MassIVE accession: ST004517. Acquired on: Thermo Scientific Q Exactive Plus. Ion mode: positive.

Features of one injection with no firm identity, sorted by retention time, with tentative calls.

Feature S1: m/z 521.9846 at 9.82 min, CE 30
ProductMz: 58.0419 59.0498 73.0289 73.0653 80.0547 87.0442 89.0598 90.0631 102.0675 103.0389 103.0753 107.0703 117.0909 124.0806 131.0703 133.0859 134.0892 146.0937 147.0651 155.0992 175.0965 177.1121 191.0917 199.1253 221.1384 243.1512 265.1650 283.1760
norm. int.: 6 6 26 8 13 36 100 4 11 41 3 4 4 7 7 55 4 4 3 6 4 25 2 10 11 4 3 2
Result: Small ions: 131.0703 C6H11O3+, 103.0389 C4H7O3+, 89.0598 C4H9O2+, 87.0442 C4H7O2+, 73.0653 C4H9O+, 73.0289 C3H5O2+, 59.0498 C3H7O+. Possible markers: 89.0598 (polyethylene glycol unit). The spectrum may be mixed.

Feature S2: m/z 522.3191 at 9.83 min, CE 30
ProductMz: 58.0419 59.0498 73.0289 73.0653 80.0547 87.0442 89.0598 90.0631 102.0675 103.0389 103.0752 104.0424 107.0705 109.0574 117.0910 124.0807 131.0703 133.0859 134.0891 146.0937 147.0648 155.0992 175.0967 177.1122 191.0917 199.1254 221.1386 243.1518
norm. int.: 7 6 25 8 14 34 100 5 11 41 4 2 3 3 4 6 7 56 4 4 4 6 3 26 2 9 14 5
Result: Best ion formula, uncertain: C25H49NO8P+. This spectrum alone may not be enough to confirm it. The spectrum may be mixed.
Annotated peaks: 221.1386 = C10H21O5+ | 177.1122 = C8H17O4+ | 131.0703 = C6H11O3+ | 103.0389 = C4H7O3+ | 89.0598 = C4H9O2+ | 87.0442 = C4H7O2+ | 73.0653 = C4H9O+ | 73.0289 = C3H5O2+ | 59.0498 = C3H7O+

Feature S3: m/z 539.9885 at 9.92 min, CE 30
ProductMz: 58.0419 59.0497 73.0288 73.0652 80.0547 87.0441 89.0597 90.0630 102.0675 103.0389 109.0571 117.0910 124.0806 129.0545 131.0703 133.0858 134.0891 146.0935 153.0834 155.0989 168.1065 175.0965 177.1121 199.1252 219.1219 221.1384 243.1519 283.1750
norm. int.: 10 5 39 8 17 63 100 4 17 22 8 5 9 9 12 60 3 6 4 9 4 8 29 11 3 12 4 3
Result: Small ions: 131.0703 C6H11O3+, 129.0545 C6H9O3+, 103.0389 C4H7O3+, 89.0597 C4H9O2+, 87.0441 C4H7O2+, 73.0652 C4H9O+, 73.0288 C3H5O2+, 59.0497 C3H7O+. Possible markers: 89.0597 (polyethylene glycol unit). The spectrum may be mixed.

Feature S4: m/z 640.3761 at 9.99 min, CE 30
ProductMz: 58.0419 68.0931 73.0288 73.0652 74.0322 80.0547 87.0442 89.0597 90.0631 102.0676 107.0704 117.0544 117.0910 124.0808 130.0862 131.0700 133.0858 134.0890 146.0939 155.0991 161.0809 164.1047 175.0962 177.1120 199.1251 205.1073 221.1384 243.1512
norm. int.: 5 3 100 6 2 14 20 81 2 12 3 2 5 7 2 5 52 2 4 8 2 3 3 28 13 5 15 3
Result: Small ions: 117.0910 C6H13O2+, 89.0597 C4H9O2+, 87.0442 C4H7O2+, 73.0652 C4H9O+, 73.0288 C3H5O2+. Possible markers: 89.0597 (polyethylene glycol unit).

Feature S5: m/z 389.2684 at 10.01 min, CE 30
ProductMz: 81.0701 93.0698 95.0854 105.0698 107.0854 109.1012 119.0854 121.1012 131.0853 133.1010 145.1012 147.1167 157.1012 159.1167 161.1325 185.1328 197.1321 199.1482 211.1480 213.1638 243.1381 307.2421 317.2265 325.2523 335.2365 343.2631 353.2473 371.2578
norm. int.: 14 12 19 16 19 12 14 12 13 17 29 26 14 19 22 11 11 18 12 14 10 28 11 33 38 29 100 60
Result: Ion formula C24H37O4+; adduct and structure open. Likely class: Steroids and steroid derivatives. This scan alone may not settle the call.
Annotated peaks: 371.2578 = C24H35O3+ (H2O lost) | 353.2473 = C24H33O2+ (2 H2O lost) | 343.2631 = C23H35O2+ (CH2O2 lost) | 335.2365 = C24H31O+ (3 H2O lost) | 325.2523 = C23H33O+ (CH2O2 + H2O lost) | 317.2265 = C24H29+ (H8O4 lost) | 307.2421 = C23H31+ (CH6O4 lost) | 243.1381 = C16H19O2+ | 213.1638 = C16H21+ | 211.1480 = C16H19+ | 199.1482 = C15H19+ | 197.1321 = C15H17+ | 185.1328 = C14H17+ | 161.1325 = C12H17+ | 159.1167 = C12H15+ | 157.1012 = C12H13+ | 147.1167 = C11H15+ | 145.1012 = C11H13+ | 131.0853 = C10H11+ | 121.1012 = C9H13+ | 119.0854 = C9H11+ | 109.1012 = C8H13+ | 107.0854 = C8H11+ | 105.0698 = C8H9+ | 95.0854 = C7H11+ | 93.0698 = C7H9+ | 81.0701 = C6H9+

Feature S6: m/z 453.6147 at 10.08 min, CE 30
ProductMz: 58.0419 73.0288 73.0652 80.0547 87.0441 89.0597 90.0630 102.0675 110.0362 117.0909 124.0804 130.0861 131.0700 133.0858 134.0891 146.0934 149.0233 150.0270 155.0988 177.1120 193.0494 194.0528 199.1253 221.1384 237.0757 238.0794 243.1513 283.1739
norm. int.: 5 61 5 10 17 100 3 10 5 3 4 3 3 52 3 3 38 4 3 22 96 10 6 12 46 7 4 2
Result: Small ions: 89.0597 C4H9O2+, 87.0441 C4H7O2+, 73.0288 C3H5O2+. Possible markers: 89.0597 (polyethylene glycol unit). The spectrum may be mixed.

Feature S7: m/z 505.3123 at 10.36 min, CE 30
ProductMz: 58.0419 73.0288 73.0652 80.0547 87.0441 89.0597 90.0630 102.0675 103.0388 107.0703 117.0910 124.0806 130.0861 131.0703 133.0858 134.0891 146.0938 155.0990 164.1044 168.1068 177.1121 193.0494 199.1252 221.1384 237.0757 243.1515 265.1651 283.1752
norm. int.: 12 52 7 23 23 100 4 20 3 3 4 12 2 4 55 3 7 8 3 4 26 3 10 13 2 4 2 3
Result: Small ions: 89.0597 C4H9O2+, 87.0441 C4H7O2+, 73.0652 C4H9O+, 73.0288 C3H5O2+. Possible markers: 89.0597 (polyethylene glycol unit). The spectrum may be mixed.

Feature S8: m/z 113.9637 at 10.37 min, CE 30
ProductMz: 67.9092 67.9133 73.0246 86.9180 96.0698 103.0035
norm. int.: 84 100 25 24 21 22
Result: Likely inorganic or metal-containing ion. The spectrum may be mixed.

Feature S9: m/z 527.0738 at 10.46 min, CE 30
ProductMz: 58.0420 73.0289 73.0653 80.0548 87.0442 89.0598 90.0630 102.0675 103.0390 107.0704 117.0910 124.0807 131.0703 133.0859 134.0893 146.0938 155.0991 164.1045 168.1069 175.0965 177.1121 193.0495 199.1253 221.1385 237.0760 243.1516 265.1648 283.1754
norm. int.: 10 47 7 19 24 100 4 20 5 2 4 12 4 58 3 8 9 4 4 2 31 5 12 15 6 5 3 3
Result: Small ions: 89.0598 C4H9O2+, 87.0442 C4H7O2+, 73.0653 C4H9O+, 73.0289 C3H5O2+. Possible markers: 89.0598 (polyethylene glycol unit). The spectrum may be mixed.

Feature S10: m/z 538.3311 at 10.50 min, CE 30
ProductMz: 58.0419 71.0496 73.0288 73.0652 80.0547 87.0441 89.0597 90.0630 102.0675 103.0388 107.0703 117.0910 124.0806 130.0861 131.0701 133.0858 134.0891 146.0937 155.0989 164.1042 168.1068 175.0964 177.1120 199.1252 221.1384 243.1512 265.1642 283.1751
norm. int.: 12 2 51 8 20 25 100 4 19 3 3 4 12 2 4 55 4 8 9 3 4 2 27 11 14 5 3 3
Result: Small ions: 89.0597 C4H9O2+, 87.0441 C4H7O2+, 73.0652 C4H9O+, 73.0288 C3H5O2+. Possible markers: 89.0597 (polyethylene glycol unit). The spectrum may be mixed.

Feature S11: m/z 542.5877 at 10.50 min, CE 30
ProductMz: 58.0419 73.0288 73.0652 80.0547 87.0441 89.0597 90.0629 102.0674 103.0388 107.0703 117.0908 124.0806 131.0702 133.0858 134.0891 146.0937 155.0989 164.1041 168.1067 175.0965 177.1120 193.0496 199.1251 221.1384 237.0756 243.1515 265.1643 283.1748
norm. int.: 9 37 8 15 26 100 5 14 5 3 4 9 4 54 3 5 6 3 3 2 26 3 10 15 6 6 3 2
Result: Small ions: 103.0388 C4H7O3+, 89.0597 C4H9O2+, 87.0441 C4H7O2+, 73.0652 C4H9O+, 73.0288 C3H5O2+. Possible markers: 89.0597 (polyethylene glycol unit). The spectrum may be mixed.

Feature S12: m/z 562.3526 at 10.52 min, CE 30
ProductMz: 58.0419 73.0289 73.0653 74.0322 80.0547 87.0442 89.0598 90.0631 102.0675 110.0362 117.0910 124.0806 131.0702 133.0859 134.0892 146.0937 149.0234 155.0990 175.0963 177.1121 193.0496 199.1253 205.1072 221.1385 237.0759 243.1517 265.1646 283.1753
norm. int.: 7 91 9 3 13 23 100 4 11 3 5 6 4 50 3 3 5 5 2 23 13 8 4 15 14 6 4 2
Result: Small ions: 89.0598 C4H9O2+, 87.0442 C4H7O2+, 73.0653 C4H9O+, 73.0289 C3H5O2+. Possible markers: 89.0598 (polyethylene glycol unit). The spectrum may be mixed.

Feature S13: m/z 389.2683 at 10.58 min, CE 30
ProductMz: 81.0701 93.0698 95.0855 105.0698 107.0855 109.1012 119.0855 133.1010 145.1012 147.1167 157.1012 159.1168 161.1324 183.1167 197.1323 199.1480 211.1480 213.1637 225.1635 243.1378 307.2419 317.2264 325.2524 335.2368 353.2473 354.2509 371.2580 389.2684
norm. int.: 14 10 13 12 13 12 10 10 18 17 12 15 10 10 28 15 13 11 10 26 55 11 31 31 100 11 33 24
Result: Ion formula C24H37O4+; adduct and structure open. Likely class: Steroids and steroid derivatives. This scan alone may not settle the call.
Annotated peaks: 389.2684 = C24H37O4+ (precursor) | 371.2580 = C24H35O3+ (H2O lost) | 353.2473 = C24H33O2+ (2 H2O lost) | 335.2368 = C24H31O+ (3 H2O lost) | 325.2524 = C23H33O+ (CH2O2 + H2O lost) | 317.2264 = C24H29+ (H8O4 lost) | 307.2419 = C23H31+ (CH6O4 lost) | 243.1378 = C16H19O2+ | 225.1635 = C17H21+ | 213.1637 = C16H21+ | 211.1480 = C16H19+ | 199.1480 = C15H19+ | 197.1323 = C15H17+ | 183.1167 = C14H15+ | 161.1324 = C12H17+ | 159.1168 = C12H15+ | 157.1012 = C12H13+ | 147.1167 = C11H15+ | 145.1012 = C11H13+ | 119.0855 = C9H11+ | 109.1012 = C8H13+ | 107.0855 = C8H11+ | 105.0698 = C8H9+ | 95.0855 = C7H11+ | 93.0698 = C7H9+ | 81.0701 = C6H9+

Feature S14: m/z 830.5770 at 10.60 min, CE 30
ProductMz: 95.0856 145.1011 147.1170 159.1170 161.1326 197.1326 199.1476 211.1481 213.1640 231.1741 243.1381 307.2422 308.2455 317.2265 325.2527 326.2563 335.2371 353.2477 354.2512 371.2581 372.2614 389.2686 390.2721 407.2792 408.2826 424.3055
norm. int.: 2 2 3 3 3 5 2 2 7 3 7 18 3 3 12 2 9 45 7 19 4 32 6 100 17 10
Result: [2M+NH4]+ of C24H38O5; best candidate, uncertain: 3-alpha-7-beta-12-keto, CC(CCC(=O)O)C1CCC2C3C(O)CC4CC(O)CCC4(C)C3CC(=O)C12C. Likely class: Steroids and steroid derivatives. Another ion of the same compound would help confirm this.
Annotated peaks: 424.3055 = C24H42NO5+ | 407.2792 = C24H39O5+ | 389.2686 = C24H37O4+ | 371.2581 = C24H35O3+ | 353.2477 = C24H33O2+ | 335.2371 = C24H31O+ | 325.2527 = C23H33O+ | 307.2422 = C23H31+ | 243.1381 = C16H19O2+ | 213.1640 = C16H21+ | 197.1326 = C15H17+

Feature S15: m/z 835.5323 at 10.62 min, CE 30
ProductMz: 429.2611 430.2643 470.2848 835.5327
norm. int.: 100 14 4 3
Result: Ion formula C48H76NaO10+; adduct and structure open. This scan alone may not settle the call.
Annotated peaks: 835.5327 = C48H76NaO10+ (precursor) | 429.2611 = C24H38NaO5+
